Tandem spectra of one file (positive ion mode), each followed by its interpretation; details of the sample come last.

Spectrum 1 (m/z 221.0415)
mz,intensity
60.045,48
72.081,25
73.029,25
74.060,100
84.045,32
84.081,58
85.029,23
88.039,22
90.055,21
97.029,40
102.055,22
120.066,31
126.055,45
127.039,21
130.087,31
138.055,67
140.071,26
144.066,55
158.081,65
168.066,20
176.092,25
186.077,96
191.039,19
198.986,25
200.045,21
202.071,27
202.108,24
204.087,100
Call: Low-mass fragments fit 97.029 C5H5O2+, 73.029 C3H5O2+, 60.045 C2H6NO+. RT 0.3 min.

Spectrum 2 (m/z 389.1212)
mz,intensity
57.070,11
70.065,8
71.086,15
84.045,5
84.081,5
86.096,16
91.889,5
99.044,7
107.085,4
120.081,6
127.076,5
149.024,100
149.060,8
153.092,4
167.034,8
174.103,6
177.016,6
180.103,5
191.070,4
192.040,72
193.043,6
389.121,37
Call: Low-mass fragments fit 86.096 C5H12N+, 71.086 C5H11+, 57.070 C4H9+. Commonly read as 86.096 (leucine or isoleucine immonium), though other structures fit. RT 2.8 min.

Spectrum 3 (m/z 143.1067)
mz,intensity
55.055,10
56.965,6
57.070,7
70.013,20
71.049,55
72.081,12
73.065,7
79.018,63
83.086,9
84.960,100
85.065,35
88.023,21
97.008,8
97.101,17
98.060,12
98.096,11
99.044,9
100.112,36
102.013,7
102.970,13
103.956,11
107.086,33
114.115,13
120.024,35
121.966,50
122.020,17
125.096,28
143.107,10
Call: Neutral losses: H2O to 125.096, 2 H2O to 107.086, CH2O2 to 97.101. Peaks explained: 125.096 C8H13O+, 107.086 C8H11+, 85.065 C5H9O+, 71.049 C4H7O+. Best ion formula, uncertain: C8H15O2+. Much of the strong signal is not assigned to this ion. RT 3.8 min.

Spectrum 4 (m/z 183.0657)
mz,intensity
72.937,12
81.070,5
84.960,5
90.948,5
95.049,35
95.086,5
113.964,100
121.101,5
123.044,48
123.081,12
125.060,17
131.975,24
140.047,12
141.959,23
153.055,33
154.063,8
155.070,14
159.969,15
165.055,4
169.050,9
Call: Neutral losses: CO to 155.070, CH2O to 153.055, C2H4O2 to 123.044. Assigned ions: 169.050 C8H9O4+, 155.070 C8H11O3+, 153.055 C8H9O3+, 125.060 C7H9O2+, 123.044 C7H7O2+, 95.049 C6H7O+. C9H11O4+; most likely C9H10O4 as [M+H]+. No structure assigned. Much of the strong signal is not assigned to this ion. RT 2.6 min.

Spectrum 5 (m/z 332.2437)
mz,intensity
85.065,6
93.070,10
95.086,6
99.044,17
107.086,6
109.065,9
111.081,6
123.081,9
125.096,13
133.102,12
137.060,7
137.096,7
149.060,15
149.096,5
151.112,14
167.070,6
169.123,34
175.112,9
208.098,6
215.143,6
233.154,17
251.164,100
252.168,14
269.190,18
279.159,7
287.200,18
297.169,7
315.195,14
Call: Fragment formulas: 251.164 C15H23O3+, 233.154 C15H21O2+, 169.123 C10H17O2+. C17H34NO5+; most likely C17H30O5 as [M+NH4]+. No structure assigned. Estimated probability 0.75. RT 3.0 min.
Structure candidates for C17H30O5 [M+NH4]+, most likely first: CCOC(=O)C=C(C)CCC(O)C1(C)CCC(C(C)(C)O)O1 (10%) | none of these (90%)

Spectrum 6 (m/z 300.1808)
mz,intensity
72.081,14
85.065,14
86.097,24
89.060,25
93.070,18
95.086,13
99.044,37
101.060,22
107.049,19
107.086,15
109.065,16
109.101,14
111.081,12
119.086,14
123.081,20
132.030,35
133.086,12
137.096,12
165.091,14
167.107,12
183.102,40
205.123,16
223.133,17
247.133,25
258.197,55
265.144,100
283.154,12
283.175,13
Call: Neutral losses: NH3 to 283.154, H2O + NH3 to 265.144. Ion formula C15H26NO5+; adduct and structure open. A better scan would help confirm this. Estimated probability 0.95. RT 3.4 min.

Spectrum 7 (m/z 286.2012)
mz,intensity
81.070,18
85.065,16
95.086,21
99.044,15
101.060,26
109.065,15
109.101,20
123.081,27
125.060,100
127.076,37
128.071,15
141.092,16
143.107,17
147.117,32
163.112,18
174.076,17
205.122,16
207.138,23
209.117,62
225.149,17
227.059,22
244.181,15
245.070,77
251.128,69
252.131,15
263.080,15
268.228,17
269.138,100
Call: Best ion formula, uncertain: C15H28NO4+. A better scan would help confirm this. Estimated probability 0.69. RT 3.0 min.

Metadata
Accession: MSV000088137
